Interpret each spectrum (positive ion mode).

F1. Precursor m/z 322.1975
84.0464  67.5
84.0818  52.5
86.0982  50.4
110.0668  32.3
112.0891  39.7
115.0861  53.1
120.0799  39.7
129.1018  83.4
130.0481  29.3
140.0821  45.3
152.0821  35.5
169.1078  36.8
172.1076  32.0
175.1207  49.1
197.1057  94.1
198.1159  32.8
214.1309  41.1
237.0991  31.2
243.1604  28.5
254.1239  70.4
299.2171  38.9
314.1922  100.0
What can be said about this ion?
Small ions: 115.0861 C5H11N2O+, 84.0818 C5H10N+. Often a marker: 84.0818 (lysine or pipecolate immonium); isomers are possible. Retention time: 4.0 min.

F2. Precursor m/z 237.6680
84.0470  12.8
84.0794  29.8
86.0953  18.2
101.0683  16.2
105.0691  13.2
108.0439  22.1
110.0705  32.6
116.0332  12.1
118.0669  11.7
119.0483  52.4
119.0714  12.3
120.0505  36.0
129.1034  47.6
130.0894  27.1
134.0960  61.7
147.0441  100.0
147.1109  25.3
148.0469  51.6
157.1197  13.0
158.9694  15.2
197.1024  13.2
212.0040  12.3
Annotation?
No annotation. Retention time: 3.9 min.

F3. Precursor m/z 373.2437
84.0472  12.9
84.0804  7.0 "C5H10N+"
86.0974  39.7 "C5H12N+"
101.0702  9.3 "C4H9N2O+"
110.0715  11.5 "C5H8N3+"
121.0629  5.9
129.1014  12.1
130.0494  100.0 "C5H8NO3+"
131.0521  10.4
131.1193  4.9 "C6H15N2O+"
136.0732  6.0
147.0766  91.2 "C5H11N2O3+"
148.0768  5.0 "C9H10NO+"
173.1306  5.5
199.1799  29.9 "C11H23N2O+"
200.1860  10.3
213.0749  5.5 "C10H13O5+"
213.1599  6.6 "C11H21N2O2+"
227.1721  4.9
238.9925  4.9
243.1359  8.3 "C11H19N2O4+"
260.1605  27.7 "C11H22N3O4+"
Which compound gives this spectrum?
[M+H]+ of C17H32N4O5; a weak lead is Ile-Ile-Gln, CCC(C)C(N)C(=O)NC(C(=O)NC(CCC(N)=O)C(=O)O)C(C)CC or something close to it. Likely class: Polypeptides. Estimated probability 0.52. Retention time: 3.9 min.
Chance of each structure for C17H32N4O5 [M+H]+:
Leu-Leu-Gln, CC(C)CC(N)C(=O)NC(CC(C)C)C(=O)NC(CCC(N)=O)C(=O)O 0.12
Ile-Ile-Gln, CCC(C)C(N)C(=O)NC(C(=O)NC(CCC(N)=O)C(=O)O)C(C)CC 0.09
Leu-Ile-Gln, CCC(C)C(NC(=O)C(N)CC(C)C)C(=O)NC(CCC(N)=O)C(=O)O 0.08
Ile-Leu-Gln, CCC(C)C(N)C(=O)NC(CC(C)C)C(=O)NC(CCC(N)=O)C(=O)O 0.07
something else 0.64

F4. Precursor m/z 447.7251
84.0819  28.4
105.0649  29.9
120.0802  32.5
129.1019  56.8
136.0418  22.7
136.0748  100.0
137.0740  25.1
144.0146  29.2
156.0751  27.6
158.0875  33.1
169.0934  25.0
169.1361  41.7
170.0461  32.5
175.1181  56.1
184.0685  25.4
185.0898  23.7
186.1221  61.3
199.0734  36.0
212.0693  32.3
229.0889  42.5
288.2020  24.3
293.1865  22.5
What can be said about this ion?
Small ions: 105.0649 C3H9N2O2+, 84.0819 C5H10N+. Often a marker: 84.0819 (lysine or pipecolate immonium); isomers are possible. Retention time: 4.1 min.

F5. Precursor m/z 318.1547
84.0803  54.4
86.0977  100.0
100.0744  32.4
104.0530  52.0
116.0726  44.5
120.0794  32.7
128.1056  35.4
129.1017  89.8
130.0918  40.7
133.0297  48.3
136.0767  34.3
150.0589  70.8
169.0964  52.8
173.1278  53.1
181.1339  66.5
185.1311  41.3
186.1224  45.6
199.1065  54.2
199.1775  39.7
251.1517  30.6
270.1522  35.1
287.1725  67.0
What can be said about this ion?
The ion is C14H24NO7+. A better scan would help confirm this. Much of the strong signal is not assigned to this ion. Retention time: 4.0 min.

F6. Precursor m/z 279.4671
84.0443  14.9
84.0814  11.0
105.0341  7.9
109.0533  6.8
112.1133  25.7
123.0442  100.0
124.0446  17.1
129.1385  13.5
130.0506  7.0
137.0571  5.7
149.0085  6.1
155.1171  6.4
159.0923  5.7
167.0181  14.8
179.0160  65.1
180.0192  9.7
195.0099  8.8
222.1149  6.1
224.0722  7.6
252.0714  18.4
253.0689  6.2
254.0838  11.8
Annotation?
Not annotated. Retention time: 4.0 min.

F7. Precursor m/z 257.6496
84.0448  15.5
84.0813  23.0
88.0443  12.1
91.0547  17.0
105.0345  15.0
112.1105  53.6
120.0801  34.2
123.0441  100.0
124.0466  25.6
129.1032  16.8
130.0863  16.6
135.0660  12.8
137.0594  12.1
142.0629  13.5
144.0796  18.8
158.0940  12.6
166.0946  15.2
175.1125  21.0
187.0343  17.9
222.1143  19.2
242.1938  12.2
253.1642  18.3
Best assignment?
Unassigned. Retention time: 4.0 min.

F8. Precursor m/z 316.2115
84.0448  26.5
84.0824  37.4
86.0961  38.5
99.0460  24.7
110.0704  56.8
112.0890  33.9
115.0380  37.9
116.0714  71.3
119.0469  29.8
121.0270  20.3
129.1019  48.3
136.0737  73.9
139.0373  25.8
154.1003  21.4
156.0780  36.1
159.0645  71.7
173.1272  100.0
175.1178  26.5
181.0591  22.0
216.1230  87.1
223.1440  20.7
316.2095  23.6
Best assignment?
C16H30NO5+; most likely C16H29NO5 as [M+H]+. No structure assigned. Retention time: 4.0 min.

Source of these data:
Organism: Solanum tuberosum
Instrument: maXis Impact
Preparation in this study: Potato samples processed by six cooking methods, extracted, 5 ul injected on C18 reversed-phase UHPLC, Bruker maXis Impact, positive-mode LC-MS/MS.
Flesh color: White
Material: potato tuber
Treatment: Baked
Strain: Russet Burbank
Method: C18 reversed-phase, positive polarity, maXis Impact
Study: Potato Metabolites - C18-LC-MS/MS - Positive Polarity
